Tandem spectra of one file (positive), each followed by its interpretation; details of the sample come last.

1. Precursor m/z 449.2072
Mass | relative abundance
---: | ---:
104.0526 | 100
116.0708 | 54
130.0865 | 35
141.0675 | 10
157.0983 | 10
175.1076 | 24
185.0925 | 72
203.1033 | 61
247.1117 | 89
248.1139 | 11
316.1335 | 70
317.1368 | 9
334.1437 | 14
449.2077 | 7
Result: Main product ions: 247.1117 C10H19N2O3S+, 185.0925 C8H13N2O3+, 104.0526 C4H10NS+. [M+H]+ of C18H32N4O7S; a weak lead is CSCCC(NC(=O)C(NC(=O)C(N)C(C)O)C(C)O)C(=O)N1CCCC1C(=O)O or something close to it. Likely class: Carboxylic acids and derivatives. tR 1.2 min.
Possible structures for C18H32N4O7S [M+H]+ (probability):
  CSCCC(NC(=O)C(NC(=O)C(N)C(C)O)C(C)O)C(=O)N1CCCC1C(=O)O 0.53
  none of these 0.47

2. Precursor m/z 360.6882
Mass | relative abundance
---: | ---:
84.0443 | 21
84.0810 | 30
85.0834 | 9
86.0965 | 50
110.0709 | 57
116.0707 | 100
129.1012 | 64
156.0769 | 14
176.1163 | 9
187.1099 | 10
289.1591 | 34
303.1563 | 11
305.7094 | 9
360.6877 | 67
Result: By mass alone: 116.0707 C5H10NO2+, 86.0965 C5H12N+, 84.0810 C5H10N+, 84.0443 C4H6NO+. tR 1.2 min.

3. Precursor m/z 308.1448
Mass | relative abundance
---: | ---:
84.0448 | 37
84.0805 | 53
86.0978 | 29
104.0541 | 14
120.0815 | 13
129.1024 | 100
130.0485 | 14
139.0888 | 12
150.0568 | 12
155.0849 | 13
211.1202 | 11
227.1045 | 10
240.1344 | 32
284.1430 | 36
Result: Tentative formulas, best first: C11H22N3O7+ 0.12. By mass alone: 155.0849 C12H11+, 84.0805 C5H10N+, 84.0448 C4H6NO+. tR 1.2 min.

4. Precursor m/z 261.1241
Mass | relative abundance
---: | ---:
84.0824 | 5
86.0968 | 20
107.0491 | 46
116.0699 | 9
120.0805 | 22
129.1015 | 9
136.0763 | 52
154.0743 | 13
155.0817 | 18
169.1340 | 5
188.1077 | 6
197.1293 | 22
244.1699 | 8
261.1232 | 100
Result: Main product ions: 155.0817 C7H11N2O2+, 136.0763 C8H10NO+, 129.1015 C6H13N2O+, 116.0699 C5H10NO2+, 107.0491 C7H7O+, 86.0968 C5H12N+. Likely cyclo(tyrosyl-prolyl), O=C1NC(Cc2ccc(O)cc2)C(=O)N2CCCC12 or a close isomer (C14H16N2O3, [M+H]+). Likely class: Carboxylic acids and derivatives. tR 1.4 min.
Possible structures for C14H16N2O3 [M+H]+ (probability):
  cyclo(tyrosyl-prolyl), O=C1NC(Cc2ccc(O)cc2)C(=O)N2CCCC12 0.79
  O=C1NC2CCCN(C2=O)C1Cc1ccc(O)cc1 0.07
  none of these 0.14

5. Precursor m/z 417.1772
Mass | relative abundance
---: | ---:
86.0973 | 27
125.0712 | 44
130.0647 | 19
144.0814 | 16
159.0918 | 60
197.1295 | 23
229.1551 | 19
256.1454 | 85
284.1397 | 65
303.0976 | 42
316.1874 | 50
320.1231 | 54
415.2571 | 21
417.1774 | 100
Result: Fragment formulas: 320.1231 C15H18N3O5+, 284.1397 C16H18N3O2+, 159.0918 C10H11N2+, 125.0712 C6H9N2O+. Likely O=C(O)CC(NC(=O)C(Cc1c[nH]c2ccccc12)NC(=O)C1CCCN1)C(=O)O or a close isomer (C20H24N4O6, [M+H]+). tR 1.2 min.
Possible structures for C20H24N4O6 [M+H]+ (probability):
  O=C(O)CC(NC(=O)C(Cc1c[nH]c2ccccc12)NC(=O)C1CCCN1)C(=O)O 0.77
  none of these 0.23

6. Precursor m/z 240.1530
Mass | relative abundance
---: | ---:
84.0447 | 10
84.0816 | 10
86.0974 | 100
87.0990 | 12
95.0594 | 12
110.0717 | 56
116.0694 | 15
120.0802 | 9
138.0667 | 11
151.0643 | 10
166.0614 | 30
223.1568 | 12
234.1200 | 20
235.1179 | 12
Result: By mass alone: 86.0974 C5H12N+, 84.0816 C5H10N+. tR 1.3 min.

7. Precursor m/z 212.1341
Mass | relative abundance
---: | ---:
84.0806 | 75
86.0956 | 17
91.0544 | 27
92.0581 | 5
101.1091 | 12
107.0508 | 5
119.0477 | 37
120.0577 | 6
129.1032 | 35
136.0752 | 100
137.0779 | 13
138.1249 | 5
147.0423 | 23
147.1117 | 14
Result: By mass alone: 147.1117 C6H15N2O2+. tR 1.4 min.

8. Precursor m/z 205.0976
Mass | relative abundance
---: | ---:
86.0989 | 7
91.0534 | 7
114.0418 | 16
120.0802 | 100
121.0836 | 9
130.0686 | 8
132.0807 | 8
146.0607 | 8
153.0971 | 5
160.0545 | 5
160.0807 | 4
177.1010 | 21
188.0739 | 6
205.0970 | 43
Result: C11H13N2O2+; most likely C11H12N2O2 as [M+H]+. No structure assigned. This scan alone may not settle the call. tR 1.3 min.
Possible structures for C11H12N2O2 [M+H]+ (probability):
  O=C1CNC(=O)C(Cc2ccccc2)N1 0.38
  5-benzyl-1,3-diazinane-4,6-dione, O=C1NCNC(=O)C1Cc1ccccc1 0.03
  none of these 0.59

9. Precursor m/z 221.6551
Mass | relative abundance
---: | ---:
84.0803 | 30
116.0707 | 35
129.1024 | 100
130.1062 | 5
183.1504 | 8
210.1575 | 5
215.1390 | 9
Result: Unassigned. tR 1.2 min.

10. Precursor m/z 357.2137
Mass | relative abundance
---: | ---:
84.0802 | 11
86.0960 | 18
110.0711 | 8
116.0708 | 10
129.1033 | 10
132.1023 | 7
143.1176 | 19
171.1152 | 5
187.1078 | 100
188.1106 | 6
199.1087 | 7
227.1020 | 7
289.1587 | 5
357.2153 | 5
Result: Fragments: 187.1078 C8H15N2O3+, 143.1176 C7H15N2O+, 86.0960 C5H12N+, 84.0802 C5H10N+. C16H29N4O5+; most likely C16H28N4O5 as [M+H]+. No structure assigned. tR 1.2 min.
Possible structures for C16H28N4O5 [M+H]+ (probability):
  CC(=O)NC(CCCCN)C(=O)N1CCCC(C(=O)NCC(=O)O)C1 0.10
  none of these 0.90

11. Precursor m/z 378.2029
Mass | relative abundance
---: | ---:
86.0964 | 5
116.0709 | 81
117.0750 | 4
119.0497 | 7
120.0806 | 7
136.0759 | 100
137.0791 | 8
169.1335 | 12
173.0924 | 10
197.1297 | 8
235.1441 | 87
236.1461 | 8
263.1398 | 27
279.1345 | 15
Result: [M+H]+ of C19H27N3O5; a weak lead is Tyr-Val-Pro, CC(C)C(NC(=O)C(N)Cc1ccc(O)cc1)C(=O)N1CCCC1C(=O)O or something close to it. Likely class: Carboxylic acids and derivatives. tR 1.1 min.
Possible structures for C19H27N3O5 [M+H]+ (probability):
  Val-Tyr-Pro, CC(C)C(N)C(=O)NC(Cc1ccc(O)cc1)C(=O)N1CCCC1C(=O)O 0.27
  Tyr-Val-Pro, CC(C)C(NC(=O)C(N)Cc1ccc(O)cc1)C(=O)N1CCCC1C(=O)O 0.20
  none of these 0.53

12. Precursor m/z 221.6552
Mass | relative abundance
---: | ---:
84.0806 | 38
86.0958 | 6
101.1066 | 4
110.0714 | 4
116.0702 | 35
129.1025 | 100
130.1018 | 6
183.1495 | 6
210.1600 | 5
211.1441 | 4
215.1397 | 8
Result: Unknown. tR 1.2 min.

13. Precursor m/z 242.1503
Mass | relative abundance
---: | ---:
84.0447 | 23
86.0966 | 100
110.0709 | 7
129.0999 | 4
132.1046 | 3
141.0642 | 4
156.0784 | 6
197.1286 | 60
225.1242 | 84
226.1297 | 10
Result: [M+H]+ of C11H19N3O3; a weak lead is CC(C)CC1NC(=O)C(CCC(N)=O)NC1=O or something close to it. Likely class: Carboxylic acids and derivatives. tR 1.1 min.
Possible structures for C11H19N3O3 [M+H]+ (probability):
  CC(C)CC1NC(=O)C(CCC(N)=O)NC1=O 0.61
  3-(5-butan-2-yl-3,6-dioxopiperazin-2-yl)propanamide, CCC(C)C1NC(=O)C(CCC(N)=O)NC1=O (in silico) 0.03
  none of these 0.36

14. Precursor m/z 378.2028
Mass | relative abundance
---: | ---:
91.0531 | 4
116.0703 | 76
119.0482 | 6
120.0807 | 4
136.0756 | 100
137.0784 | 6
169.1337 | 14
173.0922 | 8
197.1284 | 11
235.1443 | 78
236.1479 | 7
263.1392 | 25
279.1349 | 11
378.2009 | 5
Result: Fragment formulas: 235.1443 C13H19N2O2+, 136.0756 C8H10NO+, 116.0703 C5H10NO2+. [M+H]+ of C19H27N3O5; a weak lead is Tyr-Val-Pro, CC(C)C(NC(=O)C(N)Cc1ccc(O)cc1)C(=O)N1CCCC1C(=O)O or something close to it. Likely class: Carboxylic acids and derivatives. tR 1.1 min.
Possible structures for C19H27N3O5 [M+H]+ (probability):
  Val-Tyr-Pro, CC(C)C(N)C(=O)NC(Cc1ccc(O)cc1)C(=O)N1CCCC1C(=O)O 0.27
  Tyr-Val-Pro, CC(C)C(NC(=O)C(N)Cc1ccc(O)cc1)C(=O)N1CCCC1C(=O)O 0.20
  none of these 0.53

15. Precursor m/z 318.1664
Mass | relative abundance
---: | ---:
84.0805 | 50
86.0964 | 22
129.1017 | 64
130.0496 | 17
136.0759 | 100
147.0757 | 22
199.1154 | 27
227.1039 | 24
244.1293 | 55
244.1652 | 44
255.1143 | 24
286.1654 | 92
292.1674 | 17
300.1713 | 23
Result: Ion formula probably C13H24N3O6+. May be an in-source fragment. tR 1.2 min.

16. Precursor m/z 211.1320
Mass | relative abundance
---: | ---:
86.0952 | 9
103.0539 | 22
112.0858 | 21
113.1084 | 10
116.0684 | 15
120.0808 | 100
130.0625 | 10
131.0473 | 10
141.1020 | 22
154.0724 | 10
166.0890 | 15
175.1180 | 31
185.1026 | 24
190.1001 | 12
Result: By mass alone: 86.0952 C5H12N+. tR 1.2 min.

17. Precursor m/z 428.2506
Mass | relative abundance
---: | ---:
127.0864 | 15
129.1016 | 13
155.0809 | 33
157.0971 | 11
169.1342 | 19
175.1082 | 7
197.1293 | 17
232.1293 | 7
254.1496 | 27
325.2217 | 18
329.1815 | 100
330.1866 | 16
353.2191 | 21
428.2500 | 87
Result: Assigned ions: 329.1815 C14H25N4O5+, 254.1496 C12H20N3O3+, 155.0809 C7H11N2O2+. Likely CC(C)C(N)C(=O)N1CCCC1C(=O)NCC(=O)NC(C(=O)NCC(=O)O)C(C)C or a close isomer (C19H33N5O6, [M+H]+). Likely class: Polypeptides. tR 1.3 min.
Possible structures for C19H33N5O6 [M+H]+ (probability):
  CC(C)C(N)C(=O)N1CCCC1C(=O)NCC(=O)NC(C(=O)NCC(=O)O)C(C)C 0.76
  none of these 0.24

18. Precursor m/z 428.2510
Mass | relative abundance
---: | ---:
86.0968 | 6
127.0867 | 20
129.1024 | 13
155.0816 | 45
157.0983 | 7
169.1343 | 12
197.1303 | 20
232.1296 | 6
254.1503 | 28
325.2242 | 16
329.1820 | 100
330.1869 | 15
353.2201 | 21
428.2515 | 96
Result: Peaks explained: 353.2201 C17H29N4O4+, 329.1820 C14H25N4O5+, 169.1343 C9H17N2O+, 155.0816 C7H11N2O2+, 129.1024 C6H13N2O+, 127.0867 C6H11N2O+. Likely CC(C)C(N)C(=O)N1CCCC1C(=O)NCC(=O)NC(C(=O)NCC(=O)O)C(C)C or a close isomer (C19H33N5O6, [M+H]+). Likely class: Polypeptides. tR 1.3 min.
Possible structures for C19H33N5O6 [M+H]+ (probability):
  CC(C)C(N)C(=O)N1CCCC1C(=O)NCC(=O)NC(C(=O)NCC(=O)O)C(C)C 0.76
  none of these 0.24

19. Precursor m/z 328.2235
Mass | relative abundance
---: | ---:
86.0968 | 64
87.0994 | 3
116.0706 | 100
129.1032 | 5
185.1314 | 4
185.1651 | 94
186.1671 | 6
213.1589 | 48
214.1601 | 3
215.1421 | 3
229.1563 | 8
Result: [M+H]+ of C16H29N3O4; a weak lead is Leu-Val-Pro, CC(C)CC(N)C(=O)NC(C(=O)N1CCCC1C(=O)O)C(C)C or something close to it. Likely class: Carboxylic acids and derivatives. tR 1.4 min.
Possible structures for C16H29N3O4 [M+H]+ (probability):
  Ile-Val-Pro, CCC(C)C(N)C(=O)NC(C(=O)N1CCCC1C(=O)O)C(C)C 0.10
  Val-Ile-Pro, CCC(C)C(NC(=O)C(N)C(C)C)C(=O)N1CCCC1C(=O)O 0.08
  Leu-Val-Pro, CC(C)CC(N)C(=O)NC(C(=O)N1CCCC1C(=O)O)C(C)C 0.06
  Val-Leu-Pro, CC(C)CC(NC(=O)C(N)C(C)C)C(=O)N1CCCC1C(=O)O 0.04
  none of these 0.72

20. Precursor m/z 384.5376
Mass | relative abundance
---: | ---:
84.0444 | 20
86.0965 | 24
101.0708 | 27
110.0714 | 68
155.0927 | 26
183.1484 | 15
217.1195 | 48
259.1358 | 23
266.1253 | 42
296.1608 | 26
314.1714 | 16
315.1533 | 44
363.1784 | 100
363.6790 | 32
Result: By mass alone: 101.0708 C4H9N2O+, 86.0965 C5H12N+, 84.0444 C4H6NO+. tR 1.4 min.

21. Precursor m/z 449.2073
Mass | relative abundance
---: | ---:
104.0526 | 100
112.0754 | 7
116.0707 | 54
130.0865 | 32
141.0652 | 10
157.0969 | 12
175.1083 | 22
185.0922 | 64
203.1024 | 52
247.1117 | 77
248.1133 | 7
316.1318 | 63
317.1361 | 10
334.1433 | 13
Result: Peaks explained: 247.1117 C10H19N2O3S+, 104.0526 C4H10NS+. [M+H]+ of C18H32N4O7S; a weak lead is CSCCC(NC(=O)C(NC(=O)C(N)C(C)O)C(C)O)C(=O)N1CCCC1C(=O)O or something close to it. Likely class: Carboxylic acids and derivatives. tR 1.2 min.
Possible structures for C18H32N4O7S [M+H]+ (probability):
  CSCCC(NC(=O)C(NC(=O)C(N)C(C)O)C(C)O)C(=O)N1CCCC1C(=O)O 0.53
  none of these 0.47

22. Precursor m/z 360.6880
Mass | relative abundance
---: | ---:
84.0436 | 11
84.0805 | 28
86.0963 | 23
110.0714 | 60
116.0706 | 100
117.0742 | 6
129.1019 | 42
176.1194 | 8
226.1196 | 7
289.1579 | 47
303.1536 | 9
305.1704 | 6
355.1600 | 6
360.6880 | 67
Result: By mass alone: 116.0706 C5H10NO2+, 86.0963 C5H12N+, 84.0805 C5H10N+, 84.0436 C4H6NO+. tR 1.1 min.

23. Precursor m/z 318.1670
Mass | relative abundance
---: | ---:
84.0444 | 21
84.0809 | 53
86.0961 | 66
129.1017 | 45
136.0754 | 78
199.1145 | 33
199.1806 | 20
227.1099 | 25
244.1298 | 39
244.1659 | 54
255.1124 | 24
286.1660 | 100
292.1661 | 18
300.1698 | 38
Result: Ion formula probably C13H24N3O6+. This spectrum alone may not be enough to confirm it. tR 1.2 min.

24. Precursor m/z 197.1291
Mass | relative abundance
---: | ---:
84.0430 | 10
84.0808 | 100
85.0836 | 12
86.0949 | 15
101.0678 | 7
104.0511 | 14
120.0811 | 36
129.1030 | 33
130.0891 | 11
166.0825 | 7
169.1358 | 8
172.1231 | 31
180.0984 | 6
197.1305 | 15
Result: Peaks explained: 129.1030 C6H13N2O+, 84.0808 C5H10N+, 84.0430 C4H6NO+. Ion formula probably C10H17N2O2+. May be an in-source fragment. tR 1.1 min.

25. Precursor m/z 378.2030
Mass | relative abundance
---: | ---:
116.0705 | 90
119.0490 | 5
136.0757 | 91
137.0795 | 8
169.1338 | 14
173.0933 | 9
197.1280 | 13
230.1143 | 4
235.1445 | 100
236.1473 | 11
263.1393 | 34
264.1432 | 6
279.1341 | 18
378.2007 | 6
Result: Fragment formulas: 235.1445 C13H19N2O2+, 136.0757 C8H10NO+. [M+H]+ of C19H27N3O5; a weak lead is Tyr-Val-Pro, CC(C)C(NC(=O)C(N)Cc1ccc(O)cc1)C(=O)N1CCCC1C(=O)O or something close to it. Likely class: Carboxylic acids and derivatives. tR 1.1 min.
Possible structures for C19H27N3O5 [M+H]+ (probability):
  Tyr-Val-Pro, CC(C)C(NC(=O)C(N)Cc1ccc(O)cc1)C(=O)N1CCCC1C(=O)O 0.70
  Val-Tyr-Pro, CC(C)C(N)C(=O)NC(Cc1ccc(O)cc1)C(=O)N1CCCC1C(=O)O 0.12
  none of these 0.18

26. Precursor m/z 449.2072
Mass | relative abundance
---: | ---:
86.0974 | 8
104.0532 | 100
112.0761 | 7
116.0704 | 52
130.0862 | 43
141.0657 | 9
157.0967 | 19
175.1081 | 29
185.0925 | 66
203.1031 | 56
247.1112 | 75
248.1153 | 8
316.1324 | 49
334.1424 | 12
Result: Fragments: 247.1112 C10H19N2O3S+, 203.1031 C8H15N2O4+, 185.0925 C8H13N2O3+, 104.0532 C4H10NS+. [M+H]+ of C18H32N4O7S; a weak lead is CSCCC(NC(=O)C(NC(=O)C(N)C(C)O)C(C)O)C(=O)N1CCCC1C(=O)O or something close to it. Likely class: Carboxylic acids and derivatives. tR 1.2 min.
Possible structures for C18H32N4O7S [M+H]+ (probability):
  CSCCC(NC(=O)C(NC(=O)C(N)C(C)O)C(C)O)C(=O)N1CCCC1C(=O)O 0.53
  none of these 0.47

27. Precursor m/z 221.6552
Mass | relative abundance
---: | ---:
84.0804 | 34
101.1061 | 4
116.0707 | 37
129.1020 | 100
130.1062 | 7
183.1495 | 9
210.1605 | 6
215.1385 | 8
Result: No confident match or formula. tR 1.2 min.

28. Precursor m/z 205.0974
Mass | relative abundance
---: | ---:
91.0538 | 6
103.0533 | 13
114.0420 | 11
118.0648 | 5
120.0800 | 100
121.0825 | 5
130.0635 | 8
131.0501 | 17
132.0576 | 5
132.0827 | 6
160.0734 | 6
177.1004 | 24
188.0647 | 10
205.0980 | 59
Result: Fragments: 177.1004 C10H13N2O+, 118.0648 C8H8N+, 103.0533 C8H7+, 91.0538 C7H7+. [M+H]+ of C11H12N2O2; a weak lead is O=C1CNC(=O)C(Cc2ccccc2)N1 or something close to it. Likely class: Carboxylic acids and derivatives. tR 1.3 min.
Possible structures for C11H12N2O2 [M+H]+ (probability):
  O=C1CNC(=O)C(Cc2ccccc2)N1 0.55
  none of these 0.45

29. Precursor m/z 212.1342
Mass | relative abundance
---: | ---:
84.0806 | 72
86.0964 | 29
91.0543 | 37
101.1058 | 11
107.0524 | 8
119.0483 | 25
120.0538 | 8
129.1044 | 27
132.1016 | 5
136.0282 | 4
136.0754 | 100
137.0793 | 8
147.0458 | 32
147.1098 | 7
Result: By mass alone: 101.1058 C5H13N2+. tR 1.4 min.

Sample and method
Species named by the depositors: Homo sapiens
Acquired on: maXis
Run details: medium: brain heart infusion broth; setting: aerobic; method: C18 reverse phase, positive ESI, maXis Impact HD; extract: SPE, 100% methanol elution; material: culture supernatant
Data set: HMP cultures full set
